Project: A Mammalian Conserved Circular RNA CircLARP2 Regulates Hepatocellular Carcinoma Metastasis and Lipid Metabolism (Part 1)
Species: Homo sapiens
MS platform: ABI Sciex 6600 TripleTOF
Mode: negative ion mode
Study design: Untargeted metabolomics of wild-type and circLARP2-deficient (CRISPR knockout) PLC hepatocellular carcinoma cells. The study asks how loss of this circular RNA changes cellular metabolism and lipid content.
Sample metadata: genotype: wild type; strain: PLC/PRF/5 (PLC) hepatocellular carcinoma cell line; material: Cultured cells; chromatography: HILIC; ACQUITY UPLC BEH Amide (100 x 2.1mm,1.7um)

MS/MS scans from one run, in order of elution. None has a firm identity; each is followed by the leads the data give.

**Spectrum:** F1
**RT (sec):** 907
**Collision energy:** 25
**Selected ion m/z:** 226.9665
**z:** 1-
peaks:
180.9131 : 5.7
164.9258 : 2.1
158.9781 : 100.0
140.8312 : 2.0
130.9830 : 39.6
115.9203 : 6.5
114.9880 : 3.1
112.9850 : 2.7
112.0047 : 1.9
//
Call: Reads as inorganic or metal-containing ion.

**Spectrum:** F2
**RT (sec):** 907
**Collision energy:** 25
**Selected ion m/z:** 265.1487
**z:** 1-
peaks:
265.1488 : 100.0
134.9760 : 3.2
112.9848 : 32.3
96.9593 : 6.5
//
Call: The ion is C12H25O4S-.

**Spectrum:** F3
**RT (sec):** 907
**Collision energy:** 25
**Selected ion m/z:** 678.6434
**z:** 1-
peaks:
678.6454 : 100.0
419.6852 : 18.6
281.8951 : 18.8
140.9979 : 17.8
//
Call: Ion formula probably C43H84NO4-. A better scan would help confirm this.

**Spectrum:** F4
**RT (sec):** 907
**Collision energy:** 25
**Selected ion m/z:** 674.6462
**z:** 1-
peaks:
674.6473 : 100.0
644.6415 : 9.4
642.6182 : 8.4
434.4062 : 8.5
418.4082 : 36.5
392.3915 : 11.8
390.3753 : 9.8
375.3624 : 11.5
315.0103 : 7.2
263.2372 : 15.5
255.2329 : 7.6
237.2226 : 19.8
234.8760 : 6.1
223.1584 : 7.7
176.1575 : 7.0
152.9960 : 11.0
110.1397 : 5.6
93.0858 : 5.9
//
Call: The ion is C44H84NO3-.

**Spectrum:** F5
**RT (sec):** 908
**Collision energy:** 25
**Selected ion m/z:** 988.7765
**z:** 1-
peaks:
988.7738 : 49.3 (C59H107NO8P- precursor)
943.3762 : 5.5
702.5429 : 8.7
655.6018 : 5.3
446.3473 : 4.8
403.3136 : 4.9
339.2019 : 8.1
331.2610 : 6.9
327.6889 : 5.1
305.2504 : 26.5 (C20H33O2-)
303.2340 : 100.0 (C20H31O2-)
174.9555 : 5.0
//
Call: C59H107NO8P-; most likely C59H108NO8P as [M-H]-. No structure assigned. Class: Glycerophospholipids.
Structure candidates for C59H108NO8P [M-H]-, most likely first: CCC=CCC=CCC=CCC=CCCCCCCC(=O)OC(COC=CCCCCCCCCCCCCCC)COP(=O)(O)OCCNC(=O)CCCCCCCCCCCCCCCCC 7%; CCC=CCC=CCC=CCC=CCCCCCCC(=O)OC(COC=CCCCCCCCCCCCCCCCC)COP(=O)(O)OCCNC(=O)CCCCCCCCCCCCCCC 5%; something else 88%

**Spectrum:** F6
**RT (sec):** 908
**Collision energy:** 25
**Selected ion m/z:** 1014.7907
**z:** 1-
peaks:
1014.7927 : 68.2 (C61H109NO8P- precursor)
569.7212 : 5.3
331.2655 : 9.6 (C22H35O2-)
329.2501 : 100.0 (C22H33O2-)
305.2500 : 9.0 (C20H33O2-)
303.2335 : 36.2 (C20H31O2-)
287.9048 : 6.2
174.9562 : 17.4
146.9607 : 5.4
119.0473 : 4.9
101.0236 : 5.9
//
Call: Ion formula probably C61H109NO8P-.
Structure candidates for C61H110NO8P [M-H]-, most likely first: CCC=CCC=CCC=CCC=CCC=CCCCCCC(=O)OC(COC=CCCCCCCCCCCCCCC)COP(=O)(O)OCCNC(=O)CCCCCCCCCCCCCCCCC 12%; CCC=CCC=CCC=CCC=CCC=CCCCCCC(=O)OC(COC=CCCCCCCCCCCCCCCCCCCCCCC)COP(=O)(O)OCCNC(=O)CCCCCCCCC 4%; CCC=CCC=CCC=CCC=CCC=CCCCCCC(=O)OC(COC=CCCCCCCCCCCCCCCCC)COP(=O)(O)OCCNC(=O)CCCCCCCCCCCCCCC 4%; CCC=CCC=CCC=CCC=CCC=CCCCCCC(=O)OC(COC=CCCCCCCCCCCCCCCCCCC)COP(=O)(O)OCCNC(=O)CCCCCCCCCCCCC 3%; CCC=CCC=CCC=CCC=CCC=CCCCCCC(=O)OC(COC=CCCCCCCCCCCCCCCCCCCCCCCCCCC)COP(=O)(O)OCCNC(=O)CCCCC 3%; something else 74%

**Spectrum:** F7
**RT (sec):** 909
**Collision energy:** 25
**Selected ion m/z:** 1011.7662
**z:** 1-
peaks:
1011.7639 : 26.6 (C58H108O11P- precursor)
480.9271 : 5.6
301.9062 : 7.7
283.2676 : 8.1
281.2492 : 100.0 (C18H33O2-)
255.2346 : 23.0 (C16H31O2-)
253.2173 : 15.0 (C16H29O2-)
236.2705 : 7.2
104.8954 : 5.2
102.9560 : 6.3
//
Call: C58H108O11P-; most likely C58H109O11P as [M-H]-. No structure assigned. Class: Glycerophospholipids.
Structure candidates for C58H109O11P [M-H]-, most likely first: CCCCCCCCC=CCCCCCCCC(=O)OCC(COP(=O)(O)OCC(CO)OC(=O)CCCCCCCCCCCCCCC)OC(=O)CCCCCCCC=CCCCCCCCC 14%; CCCCCCC=CCCCCCCCC(=O)OCC(COP(=O)(O)OCC(CO)OC(=O)CCCCCCCCCCCCCCCCC)OC(=O)CCCCCCCC=CCCCCCCCC 9%; CCCCCCCCC=CCCCCCCCC(=O)OCC(COP(=O)(O)OCC(O)COC(=O)CCCCCCCCCCCCCCC)OC(=O)CCCCCCCC=CCCCCCCCC 6%; something else 71%

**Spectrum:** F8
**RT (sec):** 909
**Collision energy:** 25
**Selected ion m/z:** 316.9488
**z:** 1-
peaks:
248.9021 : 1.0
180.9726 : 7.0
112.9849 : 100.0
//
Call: Reads as inorganic or metal-containing ion.
